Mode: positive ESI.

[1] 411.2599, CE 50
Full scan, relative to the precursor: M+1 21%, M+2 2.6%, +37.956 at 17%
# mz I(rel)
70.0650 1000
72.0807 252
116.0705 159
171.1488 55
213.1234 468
[M+H]+ of C20H34N4O5; a weak lead is CC(C)C(N)C(=O)NC(C(=O)N1CCCC1C(=O)N1CCCC1C(=O)O)C(C)C or something close to it. RT = 320 s.
Fragment ions: 213.1234 = C10H17N2O3+ | 171.1488 = C9H19N2O+ | 116.0705 = C5H10NO2+ | 72.0807 = C4H10N+ | 70.0650 = C4H8N+
Ranked candidates for C20H34N4O5 [M+H]+: CC(C)C(N)C(=O)NC(C(=O)N1CCCC1C(=O)N1CCCC1C(=O)O)C(C)C (0.57) | other (0.43)

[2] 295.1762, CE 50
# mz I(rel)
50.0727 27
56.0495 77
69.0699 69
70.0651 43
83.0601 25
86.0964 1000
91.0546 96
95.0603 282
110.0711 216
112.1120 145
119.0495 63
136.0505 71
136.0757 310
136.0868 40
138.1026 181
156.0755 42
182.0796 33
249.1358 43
Best ion formula, uncertain: C14H23N4O3+. This spectrum alone may not be enough to confirm it. The spectrum may be mixed. RT = 318 s.
Fragment ions: 138.1026 = C7H12N3+ | 136.0757 = C8H10NO+ | 136.0505 = C6H6N3O+ | 119.0495 = C8H7O+ | 112.1120 = C7H14N+ | 110.0711 = C5H8N3+ | 95.0603 = C5H7N2+ | 91.0546 = C7H7+ | 86.0964 = C5H12N+ | 70.0651 = C4H8N+ | 69.0699 = C5H9+ | 56.0495 = C3H6N+

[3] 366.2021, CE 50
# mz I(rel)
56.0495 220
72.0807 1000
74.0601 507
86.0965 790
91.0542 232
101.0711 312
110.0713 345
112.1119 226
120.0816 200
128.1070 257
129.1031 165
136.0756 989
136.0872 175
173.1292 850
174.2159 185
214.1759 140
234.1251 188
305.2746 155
[M+H]+ of C18H27N3O5; a weak lead is Thr-Val-Phe, CC(C)C(NC(=O)C(N)C(C)O)C(=O)NC(Cc1ccccc1)C(=O)O or something close to it. RT = 321 s.
Fragment ions: 234.1251 = C14H18O3+• | 173.1292 = C8H17N2O2+ | 136.0872 = C7H10N3+ | 136.0756 = C8H10NO+ | 129.1031 = C6H13N2O+ | 128.1070 = C7H14NO+ | 120.0816 = C8H10N+ | 112.1119 = C7H14N+ | 110.0713 = C5H8N3+ | 101.0711 = C4H9N2O+ | 91.0542 = C7H7+ | 86.0965 = C5H12N+ | 74.0601 = C3H8NO+ | 72.0807 = C4H10N+ | 56.0495 = C3H6N+
Ranked candidates for C18H27N3O5 [M+H]+: Thr-Val-Phe, CC(C)C(NC(=O)C(N)C(C)O)C(=O)NC(Cc1ccccc1)C(=O)O (0.21) | other (0.79)

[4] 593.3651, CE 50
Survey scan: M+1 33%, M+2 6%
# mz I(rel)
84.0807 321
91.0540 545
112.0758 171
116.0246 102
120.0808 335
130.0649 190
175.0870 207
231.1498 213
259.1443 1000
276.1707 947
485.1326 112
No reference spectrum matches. No confident formula. Small ions: 130.0649 C9H8N+, 120.0808 C8H10N+, 112.0758 C6H10NO+, 91.0540 C7H7+, 84.0807 C5H10N+. Often a marker: 130.0649 (indole methylene), 120.0808 (phenylalanine immonium), 91.0540 (benzyl or tropylium); isomers are possible. RT = 317 s

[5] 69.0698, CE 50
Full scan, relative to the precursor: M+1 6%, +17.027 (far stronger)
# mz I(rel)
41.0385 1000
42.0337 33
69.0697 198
Composition C5H9+; not identified further. RT = 319 s.
Fragment ions: 69.0697 = precursor | 41.0385 = C3H5+

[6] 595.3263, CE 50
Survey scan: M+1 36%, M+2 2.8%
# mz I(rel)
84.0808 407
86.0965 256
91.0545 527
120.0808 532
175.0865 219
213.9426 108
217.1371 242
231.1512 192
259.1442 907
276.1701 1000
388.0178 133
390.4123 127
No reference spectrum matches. No confident formula. Small ions: 120.0808 C8H10N+, 91.0545 C7H7+, 86.0965 C5H12N+, 84.0808 C5H10N+. Often a marker: 120.0808 (phenylalanine immonium), 91.0545 (benzyl or tropylium), 86.0965 (leucine or isoleucine immonium); isomers are possible. RT = 317 s

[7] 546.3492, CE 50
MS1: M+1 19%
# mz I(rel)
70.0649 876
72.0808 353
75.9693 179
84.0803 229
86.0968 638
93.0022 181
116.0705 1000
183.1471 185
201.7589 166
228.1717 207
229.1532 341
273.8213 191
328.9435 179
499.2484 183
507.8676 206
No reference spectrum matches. No confident formula. Small ions: 116.0705 C5H10NO2+, 86.0968 C5H12N+, 84.0803 C5H10N+, 72.0808 C4H10N+, 70.0649 C4H8N+. Often a marker: 86.0968 (leucine or isoleucine immonium), 84.0803 (lysine or pipecolate immonium), 70.0649 (proline immonium); isomers are possible. RT = 320 s

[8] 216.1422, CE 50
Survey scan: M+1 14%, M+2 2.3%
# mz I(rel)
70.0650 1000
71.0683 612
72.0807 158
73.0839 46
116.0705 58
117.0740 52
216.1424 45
[M+H]+ of C10H18N2O3; probably H-Pro-Val-OH, CC(C)C(NC(=O)C1CCCN1)C(=O)O or a near isomer. What was isolated is the M+1 isotope of that ion. RT = 321 s

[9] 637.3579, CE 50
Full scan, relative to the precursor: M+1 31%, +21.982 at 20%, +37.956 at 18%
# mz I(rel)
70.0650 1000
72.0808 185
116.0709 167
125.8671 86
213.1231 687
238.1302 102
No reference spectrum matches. No confident formula. Small ions: 116.0709 C5H10NO2+, 72.0808 C4H10N+, 70.0650 C4H8N+. Often a marker: 70.0650 (proline immonium); isomers are possible. RT = 319 s

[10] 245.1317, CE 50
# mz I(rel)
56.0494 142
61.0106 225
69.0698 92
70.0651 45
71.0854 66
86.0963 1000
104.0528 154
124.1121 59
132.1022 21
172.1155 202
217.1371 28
Likely formula C11H20N2O2S ([M+H]+, ion C11H21N2O2S+). The spectrum may be mixed. RT = 319 s.
Fragment ions: 172.1155 = C9H18NS+ | 124.1121 = C8H14N+ | 104.0528 = C4H10NS+ | 86.0963 = C5H12N+ | 71.0854 = C5H11+ | 70.0651 = C4H8N+ | 69.0698 = C5H9+ | 61.0106 = C2H5S+ | 56.0494 = C3H6N+
Ranked candidates for C11H20N2O2S [M+H]+: 3-butan-2-yl-6-(2-methylsulfanylethyl)piperazine-2,5-dione, CCC(C)C1NC(=O)C(CCSC)NC1=O (in silico) (0.08) | cyclo(L-leucyl-methionyl), CSCCC1NC(=O)C(CC(C)C)NC1=O (0.05) | other (0.87)

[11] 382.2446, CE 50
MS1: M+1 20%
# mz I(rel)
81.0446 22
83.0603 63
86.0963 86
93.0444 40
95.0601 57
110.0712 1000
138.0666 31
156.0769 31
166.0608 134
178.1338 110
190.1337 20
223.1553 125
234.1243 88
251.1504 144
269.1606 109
[M+H]+ of C18H31N5O4; a weak lead is CCC(C)C(N)C(=O)NC(Cc1cnc[nH]1)C(=O)NC(CC(C)C)C(=O)O or something close to it. Likely class: Polypeptides. RT = 320 s.
Fragment ions: 269.1606 = C12H21N4O3+ | 251.1504 = C12H19N4O2+ | 234.1243 = C12H16N3O2+ | 223.1553 = C11H19N4O+ | 178.1338 = C10H16N3+ | 166.0608 = C7H8N3O2+ | 110.0712 = C5H8N3+ | 95.0601 = C5H7N2+ | 86.0963 = C5H12N+ | 83.0603 = C4H7N2+
Ranked candidates for C18H31N5O4 [M+H]+: CC(C)CC(N)C(=O)NC(Cc1cnc[nH]1)C(=O)NC(CC(C)C)C(=O)O (0.15) | CCC(C)C(NC(=O)C(Cc1cnc[nH]1)NC(=O)C(N)CC(C)C)C(=O)O (0.09) | CCC(C)C(N)C(=O)NC(Cc1cnc[nH]1)C(=O)NC(CC(C)C)C(=O)O (0.05) | CCC(C)C(N)C(=O)NC(Cc1cnc[nH]1)C(=O)NC(C(=O)O)C(C)CC (0.04) | other (0.67)

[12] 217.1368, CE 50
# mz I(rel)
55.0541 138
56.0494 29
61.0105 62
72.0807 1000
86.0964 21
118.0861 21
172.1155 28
Best ion formula, uncertain: C10H21N2OS+. May be an in-source fragment. The spectrum may be mixed. RT = 317 s.
Fragment ions: 72.0807 = C4H10N+ | 61.0105 = C2H5S+ | 55.0541 = C4H7+

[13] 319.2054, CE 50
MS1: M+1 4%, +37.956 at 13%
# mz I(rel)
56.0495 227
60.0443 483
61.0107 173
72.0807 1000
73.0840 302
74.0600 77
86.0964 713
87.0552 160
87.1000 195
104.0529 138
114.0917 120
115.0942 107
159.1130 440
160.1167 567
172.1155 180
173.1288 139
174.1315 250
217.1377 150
Likely formula C14H27N3O5 ([M+H]+, ion C14H28N3O5+). What was isolated is the M+1 isotope of that ion. RT = 317 s

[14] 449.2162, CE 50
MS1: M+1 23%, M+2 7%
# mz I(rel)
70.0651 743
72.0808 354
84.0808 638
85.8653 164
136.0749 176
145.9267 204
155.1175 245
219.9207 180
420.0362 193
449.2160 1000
[M+K]+ of C20H34N4O5; a weak lead is CC(C)C(N)C(=O)NC(C(=O)N1CCCC1C(=O)N1CCCC1C(=O)O)C(C)C or something close to it. This ion alone may not settle the call. RT = 318 s.
Fragment ions: 449.2160 = precursor | 155.1175 = C8H15N2O+ | 136.0749 = C8H10NO+ | 84.0808 = C5H10N+ | 72.0808 = C4H10N+ | 70.0651 = C4H8N+

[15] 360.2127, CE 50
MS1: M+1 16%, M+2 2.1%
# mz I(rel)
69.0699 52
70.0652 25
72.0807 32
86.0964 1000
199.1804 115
Likely formula C16H29N3O6 ([M+H]+, ion C16H30N3O6+). RT = 317 s.
Fragment ions: 199.1804 = C11H23N2O+ | 86.0964 = C5H12N+ | 69.0699 = C5H9+
Ranked candidates for C16H29N3O6 [M+H]+: Ile-Ile-Asp, CCC(C)C(N)C(=O)NC(C(=O)NC(CC(=O)O)C(=O)O)C(C)CC (0.11) | Ile-Leu-Asp, CCC(C)C(N)C(=O)NC(CC(C)C)C(=O)NC(CC(=O)O)C(=O)O (0.09) | Leu-Ile-Asp, CCC(C)C(NC(=O)C(N)CC(C)C)C(=O)NC(CC(=O)O)C(=O)O (0.08) | Leu-Leu-Asp, CC(C)CC(N)C(=O)NC(CC(C)C)C(=O)NC(CC(=O)O)C(=O)O (0.06) | other (0.66)

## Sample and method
Instrument: Thermo Orbitrap Exploris 240
Run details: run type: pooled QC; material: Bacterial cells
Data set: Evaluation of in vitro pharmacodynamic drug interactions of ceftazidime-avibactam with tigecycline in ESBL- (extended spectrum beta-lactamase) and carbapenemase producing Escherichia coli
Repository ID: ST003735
